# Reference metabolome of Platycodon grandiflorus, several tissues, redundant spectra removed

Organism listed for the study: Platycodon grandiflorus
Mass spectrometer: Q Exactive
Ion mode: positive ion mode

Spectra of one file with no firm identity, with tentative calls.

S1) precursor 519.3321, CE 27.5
- 81.0706 272 = C6H9+
- 95.0861 965 = C7H11+
- 105.0704 358 = C8H9+
- 107.0859 312 = C8H11+
- 109.1015 262 = C8H13+
- 119.0859 381 = C9H11+
- 203.1433 456 = C14H19O+
- 271.0603 999 = C15H11O5+
- 409.3102 639 = C28H41O2+
- 439.3204 564 = C29H43O3+ (CH4O4 lost)
Interpretation: Ion C30H47O7+, likely [M+H]+ of C30H46O7; structure open. Confidence 0.88.

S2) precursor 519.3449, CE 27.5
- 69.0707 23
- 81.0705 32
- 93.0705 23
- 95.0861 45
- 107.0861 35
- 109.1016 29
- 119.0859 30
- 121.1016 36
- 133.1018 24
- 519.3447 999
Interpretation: Small ions: 133.1018 C10H13+, 121.1016 C9H13+, 119.0859 C9H11+, 109.1016 C8H13+, 107.0861 C8H11+, 95.0861 C7H11+, 93.0705 C7H9+, 81.0705 C6H9+. No confident formula. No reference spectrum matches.

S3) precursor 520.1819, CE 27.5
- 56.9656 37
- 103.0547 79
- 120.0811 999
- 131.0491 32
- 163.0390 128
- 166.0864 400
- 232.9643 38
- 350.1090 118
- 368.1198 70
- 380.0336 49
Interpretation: Small ions: 120.0811 C8H10N+, 103.0547 C8H7+. Possible markers: 120.0811 (phenylalanine immonium). No confident formula. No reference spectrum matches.
